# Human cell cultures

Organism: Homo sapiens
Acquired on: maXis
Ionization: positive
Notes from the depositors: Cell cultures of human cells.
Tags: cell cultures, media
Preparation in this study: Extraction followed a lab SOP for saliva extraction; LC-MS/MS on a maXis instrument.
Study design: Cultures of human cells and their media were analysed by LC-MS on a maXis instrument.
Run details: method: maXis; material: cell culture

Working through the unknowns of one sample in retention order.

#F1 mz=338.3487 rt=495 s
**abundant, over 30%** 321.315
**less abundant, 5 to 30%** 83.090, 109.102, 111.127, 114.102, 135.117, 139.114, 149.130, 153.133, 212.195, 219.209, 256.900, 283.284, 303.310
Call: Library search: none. No confident formula. Mass differences fit H2O + NH3 to 303.310. By mass alone: 114.102 C5H12N3+, 109.102 C8H13+.

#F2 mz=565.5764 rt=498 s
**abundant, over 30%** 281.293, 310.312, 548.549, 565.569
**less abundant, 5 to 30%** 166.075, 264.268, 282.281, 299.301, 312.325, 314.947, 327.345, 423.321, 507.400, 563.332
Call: Ion formula probably C36H73N2O2+. This scan alone may not settle the call.

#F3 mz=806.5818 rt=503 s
**abundant, over 30%** 184.075, 806.574 [C46H81NO8P+ (precursor)]
**less abundant, 5 to 30%** 190.903, 192.911, 299.141, 300.155, 413.259, 448.802, 465.718, 487.283 [C25H44O7P+], 507.349 [C26H52O7P+], 732.979, 787.428, 804.604
Call: A weak lead: PC 38:6, C46H80NO8P, [M+H]+. This scan alone may not settle the call.

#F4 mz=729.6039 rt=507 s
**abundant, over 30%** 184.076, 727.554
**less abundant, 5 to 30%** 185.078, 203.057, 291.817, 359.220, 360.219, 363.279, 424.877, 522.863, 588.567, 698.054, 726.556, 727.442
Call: Ion formula probably C41H82N2O6P+. This scan alone may not settle the call.

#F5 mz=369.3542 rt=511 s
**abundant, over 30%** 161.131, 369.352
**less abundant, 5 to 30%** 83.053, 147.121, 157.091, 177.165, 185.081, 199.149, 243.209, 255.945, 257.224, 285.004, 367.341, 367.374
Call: Ion formula probably C27H45+. This scan alone may not settle the call.

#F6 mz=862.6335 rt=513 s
**abundant, over 30%** 264.268 [C18H34N+], 520.509 [C34H66NO2+]
**less abundant, 5 to 30%** 265.278, 282.284, 283.277, 490.485, 521.527 [C35H69O2+], 522.524 [C34H68NO2+], 538.522 [C34H68NO3+], 539.521, 559.513 [C37H67O3+], 693.506, 844.610 [C46H86NO12+ loss of H2O], 845.605 [C46H85O13+ loss of NH3]
Call: C46H88NO13+; most likely C46H87NO13 as [M+H]+. No structure assigned.

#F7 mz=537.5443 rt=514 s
**abundant, over 30%** 282.280 [C18H36NO+], 537.536 [C34H69N2O2+ (precursor)]
**less abundant, 5 to 30%** 281.296 [C18H37N2+], 283.283, 299.305 [C18H39N2O+], 300.307
**low abundance, up to 5%** 254.248, 284.286, 310.309, 520.524
Call: Tentatively N-[2-(hexadecanoylamino)ethyl]hexadecanamide, CCCCCCCCCCCCCCCC(=O)NCCNC(=O)CCCCCCCCCCCCCCC or a related isomer (C34H68N2O2, [M+H]+).
Ranked candidates for C34H68N2O2 [M+H]+: N-[2-(hexadecanoylamino)ethyl]hexadecanamide, CCCCCCCCCCCCCCCC(=O)NCCNC(=O)CCCCCCCCCCCCCCC (0.68); something else (0.32)

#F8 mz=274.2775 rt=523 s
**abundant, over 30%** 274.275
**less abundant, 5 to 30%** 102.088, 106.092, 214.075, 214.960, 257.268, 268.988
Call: Ion formula probably C16H36NO2+. This scan alone may not settle the call.

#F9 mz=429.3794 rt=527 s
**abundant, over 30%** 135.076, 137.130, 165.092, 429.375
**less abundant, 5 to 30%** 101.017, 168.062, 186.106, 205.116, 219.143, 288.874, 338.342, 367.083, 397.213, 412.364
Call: Ion formula probably C29H49O2+. This scan alone may not settle the call. Much of the strong signal is not assigned to this ion.

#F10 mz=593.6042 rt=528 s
**abundant, over 30%** 310.309 [C20H40NO+], 311.316, 593.598 [C38H77N2O2+ (precursor)]
**less abundant, 5 to 30%** 200.029, 205.121, 299.305 [C18H39N2O+], 302.307 [C18H40NO2+], 309.182, 309.334, 312.335, 327.339 [C20H43N2O+], 338.342 [C22H44NO+], 369.353, 529.424
Call: Ion formula probably C38H77N2O2+.
Ranked candidates for C38H76N2O2 [M+H]+: CCCCCCCCCCCCCCCCCC(=O)NCCNC(=O)CCCCCCCCCCCCCCCCC (0.45); CC(C)CCCCCCCCCCCCCCC(=O)NCCNC(=O)CCCCCCCCCCCCCCC(C)C (0.03); something else (0.52)

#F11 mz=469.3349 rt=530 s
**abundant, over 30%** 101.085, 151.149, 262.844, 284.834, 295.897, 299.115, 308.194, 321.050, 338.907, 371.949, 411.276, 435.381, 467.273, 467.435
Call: The ion is C28H46NaO4+. Another ion of the same compound would help confirm this. Much of the strong signal is not assigned to this ion.

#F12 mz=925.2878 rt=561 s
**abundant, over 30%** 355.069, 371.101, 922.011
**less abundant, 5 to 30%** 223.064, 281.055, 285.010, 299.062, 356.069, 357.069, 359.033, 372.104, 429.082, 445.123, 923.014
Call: Reads as siloxane background ion. This scan alone may not settle the call.

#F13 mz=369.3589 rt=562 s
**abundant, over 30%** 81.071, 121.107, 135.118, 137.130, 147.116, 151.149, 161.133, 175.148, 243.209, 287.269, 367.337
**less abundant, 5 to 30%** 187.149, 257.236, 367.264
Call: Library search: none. No confident formula. By mass alone: 135.118 C10H15+, 81.071 C6H9+.

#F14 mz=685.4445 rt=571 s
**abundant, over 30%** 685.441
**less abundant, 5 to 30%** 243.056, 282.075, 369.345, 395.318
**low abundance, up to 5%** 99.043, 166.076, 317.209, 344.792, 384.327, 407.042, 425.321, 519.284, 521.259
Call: Ion formula probably C42H63NaO4P+. Another ion of the same compound would help confirm this.

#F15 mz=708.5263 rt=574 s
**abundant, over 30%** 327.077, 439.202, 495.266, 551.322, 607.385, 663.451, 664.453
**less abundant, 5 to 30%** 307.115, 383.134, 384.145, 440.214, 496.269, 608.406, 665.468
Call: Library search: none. Ranked ion formulas (unconfirmed): C44H70NO6+, score 0.15; C37H75NO9P+, score 0.09.

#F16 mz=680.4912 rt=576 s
**abundant, over 30%** 663.455 [C42H64O4P+ loss of NH3], 664.457
**less abundant, 5 to 30%** 383.142 [C22H24O4P+], 439.206 [C26H32O4P+], 495.266 [C30H40O4P+], 496.270, 551.332 [C34H48O4P+], 552.335, 607.396 [C38H56O4P+ loss of C4H11N], 665.457
**low abundance, up to 5%** 327.078, 440.205 [C25H31NO4P+], 553.330, 608.400
Call: Ion formula probably C42H67NO4P+.

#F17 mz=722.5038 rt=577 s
**abundant, over 30%** 439.203 [C26H32O4P+], 495.274, 551.328 [C34H48O4P+], 607.395 [C38H56O4P+], 663.461 [C42H64O4P+ loss of C2H5NO], 664.456 [C41H63NO4P+ loss of C3H6O], 685.439
**less abundant, 5 to 30%** 327.083, 383.144, 384.148, 496.267 [C29H39NO4P+], 552.337, 608.396, 665.466 [C42H66O4P+ loss of C2H3NO]
Call: Ion formula probably C44H69NO5P+.

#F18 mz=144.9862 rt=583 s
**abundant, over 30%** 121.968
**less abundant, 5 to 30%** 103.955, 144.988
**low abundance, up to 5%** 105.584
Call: Ion formula probably C5H2N2NaS+. Much of the strong signal is not assigned to this ion.

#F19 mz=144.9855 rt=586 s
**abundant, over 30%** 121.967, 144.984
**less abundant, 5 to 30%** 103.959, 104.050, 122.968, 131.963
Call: Ion formula probably C5H2N2NaS+. Much of the strong signal is not assigned to this ion.

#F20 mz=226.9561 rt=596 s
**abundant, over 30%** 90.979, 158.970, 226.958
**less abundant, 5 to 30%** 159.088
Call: Reads as inorganic or metal-containing ion. This scan alone may not settle the call.

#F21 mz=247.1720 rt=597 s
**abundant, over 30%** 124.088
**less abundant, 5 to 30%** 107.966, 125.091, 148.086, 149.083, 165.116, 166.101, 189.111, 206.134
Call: Possibly a dimer of the ion at 124.088. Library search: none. Ranked ion formulas (unconfirmed): C16H23O2+, score 0.33.

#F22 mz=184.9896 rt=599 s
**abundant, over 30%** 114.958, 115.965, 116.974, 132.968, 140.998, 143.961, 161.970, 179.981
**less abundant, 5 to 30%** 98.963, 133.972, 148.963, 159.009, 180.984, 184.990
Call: Reads as inorganic or metal-containing ion.

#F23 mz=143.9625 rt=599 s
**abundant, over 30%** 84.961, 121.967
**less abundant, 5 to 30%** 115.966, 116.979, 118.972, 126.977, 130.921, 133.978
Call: Reads as inorganic or metal-containing ion. This scan alone may not settle the call.
